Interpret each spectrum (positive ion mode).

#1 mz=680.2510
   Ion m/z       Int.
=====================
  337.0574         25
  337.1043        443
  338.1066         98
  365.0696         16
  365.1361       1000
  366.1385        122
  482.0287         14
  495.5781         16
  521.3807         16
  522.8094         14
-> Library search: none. Formula candidates: C30H43NNaO15+, score 0.08. tR 168 s.

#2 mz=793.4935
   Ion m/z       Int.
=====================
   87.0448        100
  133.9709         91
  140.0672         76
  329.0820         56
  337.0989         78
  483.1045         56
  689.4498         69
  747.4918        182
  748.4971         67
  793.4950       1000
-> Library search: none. No formula scored well. Precursor loses CH2O2 to 747.4918. Low-mass fragments fit 87.0448 C4H7O2+. tR 391 s.

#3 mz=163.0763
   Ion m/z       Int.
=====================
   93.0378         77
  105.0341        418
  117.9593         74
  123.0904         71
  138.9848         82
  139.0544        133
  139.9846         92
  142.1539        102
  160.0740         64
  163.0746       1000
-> Tentative composition C10H11O2+. A better scan would help confirm this. tR 200 s.

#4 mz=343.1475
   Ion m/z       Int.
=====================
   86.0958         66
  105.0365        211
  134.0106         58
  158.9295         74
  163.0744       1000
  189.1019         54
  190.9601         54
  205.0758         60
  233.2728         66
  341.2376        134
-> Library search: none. Formula candidates: C19H23N2O2S+, score 0.26. Low-mass fragments fit 86.0958 C5H12N+. tR 374 s.

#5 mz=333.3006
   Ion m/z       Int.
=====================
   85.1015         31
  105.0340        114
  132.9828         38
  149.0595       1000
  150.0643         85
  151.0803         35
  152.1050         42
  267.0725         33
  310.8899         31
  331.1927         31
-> Tentative composition C19H41O4+. A better scan would help confirm this. tR 397 s.

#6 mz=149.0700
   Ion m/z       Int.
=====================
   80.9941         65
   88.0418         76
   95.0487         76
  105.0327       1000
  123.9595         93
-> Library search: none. Formula candidates: C8H9N2O+, score 0.33. tR 323 s.

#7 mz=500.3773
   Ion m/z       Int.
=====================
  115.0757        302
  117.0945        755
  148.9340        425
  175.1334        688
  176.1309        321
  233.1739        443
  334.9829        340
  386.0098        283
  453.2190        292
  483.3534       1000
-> The ion is C24H54NO9+. A better scan would help confirm this. Some main peaks are unassigned, so the spectrum may be mixed. tR 255 s.

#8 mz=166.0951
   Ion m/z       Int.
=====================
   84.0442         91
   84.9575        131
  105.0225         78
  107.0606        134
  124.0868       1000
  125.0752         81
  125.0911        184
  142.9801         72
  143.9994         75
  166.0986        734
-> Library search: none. No formula scored well. Low-mass fragments fit 84.0442 C4H6NO+. tR 304 s.

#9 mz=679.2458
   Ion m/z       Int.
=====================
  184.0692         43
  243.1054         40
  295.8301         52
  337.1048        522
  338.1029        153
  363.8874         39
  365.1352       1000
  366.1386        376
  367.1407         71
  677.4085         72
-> Tentative composition C35H35N8O5S+. A better scan would help confirm this. (p = 0.72). tR 376 s.
Peak assignments: 243.1054 = C12H19O3S+
Structure candidates for C35H34N8O5S [M+H]+, most likely first: [C-]#[N+]C(=Cc1cc2c(s1)-c1ccc(N(C)CCOC(=O)NCc3ccc(COc4nc(N)nc5nc[nH]c45)cc3)cc1C2(C)C)C(=O)OC: 25%; COC(=O)C(C#N)=Cc1cc2c(s1)-c1ccc(N(C)CCOC(=O)NCc3ccc(COc4nc(N)nc5nc[nH]c45)cc3)cc1C2(C)C: 9%; other: 66%

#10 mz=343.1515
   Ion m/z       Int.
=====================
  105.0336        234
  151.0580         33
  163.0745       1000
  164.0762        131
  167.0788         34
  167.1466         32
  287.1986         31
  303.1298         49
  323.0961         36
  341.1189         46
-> [M+H]+ of C20H22O5; best candidate, uncertain: Di(propylene glycol) dibenzoate, CC(COCC(C)OC(=O)c1ccccc1)OC(=O)c1ccccc1. A better scan would help confirm this. (p = 0.65). tR 210 s.
Peak assignments: 105.0336 = C7H5O+; 163.0745 = C10H11O2+
Structure candidates for C20H22O5 [M+H]+, most likely first: Di(propylene glycol) dibenzoate, CC(COCC(C)OC(=O)c1ccccc1)OC(=O)c1ccccc1: 65%; 2-(2-benzoyloxypropoxy)propyl benzoate, CC(COC(=O)c1ccccc1)OCC(C)OC(=O)c1ccccc1: 5%; other: 30%

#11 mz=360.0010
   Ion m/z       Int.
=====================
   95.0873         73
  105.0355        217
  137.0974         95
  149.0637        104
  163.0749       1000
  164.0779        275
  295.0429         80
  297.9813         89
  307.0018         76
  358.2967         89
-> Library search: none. Formula candidates: C12H15BrN3O3S+, score 0.10. Low-mass fragments fit 137.0974 C9H13O+. tR 299 s.

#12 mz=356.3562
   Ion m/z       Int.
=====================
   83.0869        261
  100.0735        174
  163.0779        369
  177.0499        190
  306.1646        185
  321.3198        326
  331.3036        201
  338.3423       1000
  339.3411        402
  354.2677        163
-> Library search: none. No formula scored well. Precursor loses H2O + NH3 to 321.3198. Low-mass fragments fit 83.0869 C6H11+. tR 419 s.

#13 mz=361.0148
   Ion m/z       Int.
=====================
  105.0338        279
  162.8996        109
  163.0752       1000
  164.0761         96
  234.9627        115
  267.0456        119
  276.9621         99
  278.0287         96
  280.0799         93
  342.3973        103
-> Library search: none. Formula candidates: C12H13N2O7S2+, score 0.18. tR 226 s.

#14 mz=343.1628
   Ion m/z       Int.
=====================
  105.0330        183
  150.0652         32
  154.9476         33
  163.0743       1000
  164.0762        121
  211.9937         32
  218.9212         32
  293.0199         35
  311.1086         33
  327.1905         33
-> Tentative composition C17H24N2NaO4+. Another ion of the same compound would help confirm this. (p = 0.55). tR 166 s.
Peak assignments: 105.0330 = C7H5O+

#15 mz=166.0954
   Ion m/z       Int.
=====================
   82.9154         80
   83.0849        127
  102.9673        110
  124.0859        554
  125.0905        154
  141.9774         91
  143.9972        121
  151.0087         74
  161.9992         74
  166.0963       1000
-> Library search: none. No formula scored well. Precursor loses C2H2O to 124.0859. Low-mass fragments fit 83.0849 C6H11+. tR 360 s.

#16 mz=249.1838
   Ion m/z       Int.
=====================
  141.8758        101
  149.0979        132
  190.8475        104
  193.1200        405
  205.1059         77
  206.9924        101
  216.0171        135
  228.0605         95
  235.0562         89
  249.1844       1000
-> The ion is C16H25O2+. A better scan would help confirm this. tR 345 s.

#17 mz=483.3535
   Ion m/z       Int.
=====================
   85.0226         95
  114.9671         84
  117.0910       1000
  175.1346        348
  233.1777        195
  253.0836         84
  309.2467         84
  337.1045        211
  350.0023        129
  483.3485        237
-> Likely PPG (8), CC(O)COC(C)COC(C)COC(C)COC(C)COC(C)COC(C)COC(C)CO (C24H50O9, [M+H]+). (p = 0.83). tR 255 s.
Peak assignments: 117.0910 = C6H13O2+; 483.3485 = C24H51O9+ (precursor)
Structure candidates for C24H50O9 [M+H]+, most likely first: PPG (8), CC(O)COC(C)COC(C)COC(C)COC(C)COC(C)COC(C)COC(C)CO: 83%; other: 17%

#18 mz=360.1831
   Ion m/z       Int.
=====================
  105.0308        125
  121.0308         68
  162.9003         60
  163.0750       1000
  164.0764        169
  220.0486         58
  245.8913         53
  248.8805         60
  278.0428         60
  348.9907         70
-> Tentative composition C20H26NO5+. A better scan would help confirm this. (p = 0.76). tR 173 s.
Peak assignments: 163.0750 = C10H11O2+

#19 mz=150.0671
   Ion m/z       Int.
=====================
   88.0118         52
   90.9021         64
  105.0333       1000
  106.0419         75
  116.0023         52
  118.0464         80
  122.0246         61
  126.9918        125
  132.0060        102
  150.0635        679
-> Tentative composition C7H8N3O+. This spectrum alone may not be enough to confirm it. tR 236 s.

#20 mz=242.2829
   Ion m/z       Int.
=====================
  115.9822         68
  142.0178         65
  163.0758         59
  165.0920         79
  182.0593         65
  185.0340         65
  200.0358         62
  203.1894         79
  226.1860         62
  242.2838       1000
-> Tentative composition C16H36N+. A better scan would help confirm this. tR 351 s.

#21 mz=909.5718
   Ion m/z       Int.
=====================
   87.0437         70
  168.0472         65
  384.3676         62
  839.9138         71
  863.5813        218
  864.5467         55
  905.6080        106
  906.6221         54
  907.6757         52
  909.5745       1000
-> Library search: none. No formula scored well. Precursor loses CH3NO to 864.5467. Low-mass fragments fit 87.0437 C4H7O2+. tR 417 s.

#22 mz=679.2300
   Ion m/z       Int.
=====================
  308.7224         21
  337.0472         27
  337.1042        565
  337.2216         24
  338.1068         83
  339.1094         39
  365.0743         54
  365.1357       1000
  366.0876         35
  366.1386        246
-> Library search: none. Formula candidates: C26H39N4O17+, score 0.15. tR 170 s.

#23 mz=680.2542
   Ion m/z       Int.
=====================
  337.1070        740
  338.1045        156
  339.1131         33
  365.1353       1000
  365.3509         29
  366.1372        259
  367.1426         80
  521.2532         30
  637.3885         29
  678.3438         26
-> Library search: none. Formula candidates: C30H43NNaO15+, score 0.09. tR 293 s.

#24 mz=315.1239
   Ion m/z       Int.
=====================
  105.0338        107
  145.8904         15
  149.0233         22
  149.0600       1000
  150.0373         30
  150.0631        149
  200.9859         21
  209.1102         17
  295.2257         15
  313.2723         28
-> Likely Diethylene glycol dibenzoate, O=C(OCCOCCOC(=O)c1ccccc1)c1ccccc1 (C18H18O5, [M+H]+). A better scan would help confirm this. (p = 0.83). tR 423 s.
Peak assignments: 105.0338 = C7H5O+ benzoyl; 149.0600 = C9H9O2+ (piece *CCOC(=O)c1ccccc1)
Structure candidates for C18H18O5 [M+H]+, most likely first: Diethylene glycol dibenzoate, O=C(OCCOCCOC(=O)c1ccccc1)c1ccccc1: 83%; other: 17%

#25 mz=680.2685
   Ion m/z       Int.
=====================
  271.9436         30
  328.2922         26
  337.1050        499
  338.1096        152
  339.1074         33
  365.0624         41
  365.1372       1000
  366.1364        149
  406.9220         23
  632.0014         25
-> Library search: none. Formula candidates: C29H47NO15P+, score 0.17. tR 340 s.

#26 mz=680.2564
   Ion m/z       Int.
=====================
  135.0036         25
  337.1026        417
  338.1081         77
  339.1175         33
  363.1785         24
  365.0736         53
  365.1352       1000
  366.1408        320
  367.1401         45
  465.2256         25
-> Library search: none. Formula candidates: C32H42NO15+, score 0.37. tR 342 s.

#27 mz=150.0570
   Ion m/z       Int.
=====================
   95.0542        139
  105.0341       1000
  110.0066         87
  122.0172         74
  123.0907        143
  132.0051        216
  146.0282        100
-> Tentative composition C8H8NO2+. (p = 0.75). tR 231 s.
Peak assignments: 105.0341 = C7H5O+ loss of CH3NO

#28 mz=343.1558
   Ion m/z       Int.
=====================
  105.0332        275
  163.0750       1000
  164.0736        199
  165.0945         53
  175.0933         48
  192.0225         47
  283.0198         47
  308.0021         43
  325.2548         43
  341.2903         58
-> [M+H]+ of C20H22O5; best candidate, uncertain: Di(propylene glycol) dibenzoate, CC(COCC(C)OC(=O)c1ccccc1)OC(=O)c1ccccc1. A better scan would help confirm this. (p = 0.55). tR 401 s.
Peak assignments: 105.0332 = C7H5O+; 163.0750 = C10H11O2+
Structure candidates for C20H22O5 [M+H]+, most likely first: Di(propylene glycol) dibenzoate, CC(COCC(C)OC(=O)c1ccccc1)OC(=O)c1ccccc1: 55%; 2-(2-benzoyloxypropoxy)propyl benzoate, CC(COC(=O)c1ccccc1)OCC(C)OC(=O)c1ccccc1: 9%; 3-(3-benzoyloxypropoxy)propyl benzoate, O=C(OCCCOCCCOC(=O)c1ccccc1)c1ccccc1: 8%; 2-(1-benzoyloxypropan-2-yloxy)propyl benzoate, CC(COC(=O)c1ccccc1)OC(C)COC(=O)c1ccccc1: 7%; other: 21%

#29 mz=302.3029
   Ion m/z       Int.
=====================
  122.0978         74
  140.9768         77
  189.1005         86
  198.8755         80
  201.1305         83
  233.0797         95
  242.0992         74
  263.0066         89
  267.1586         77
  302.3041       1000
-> Tentative composition C18H40NO2+. A better scan would help confirm this. tR 311 s.

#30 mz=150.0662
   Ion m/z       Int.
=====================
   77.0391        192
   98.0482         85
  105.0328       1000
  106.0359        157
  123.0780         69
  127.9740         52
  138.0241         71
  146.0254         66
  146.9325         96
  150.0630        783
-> Tentative composition C7H8N3O+. A better scan would help confirm this. tR 203 s.

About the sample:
Mass spectrometer: impact
Run type: blank
Method: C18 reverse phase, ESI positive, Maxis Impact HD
Data set: Malawi Legume Study
Repository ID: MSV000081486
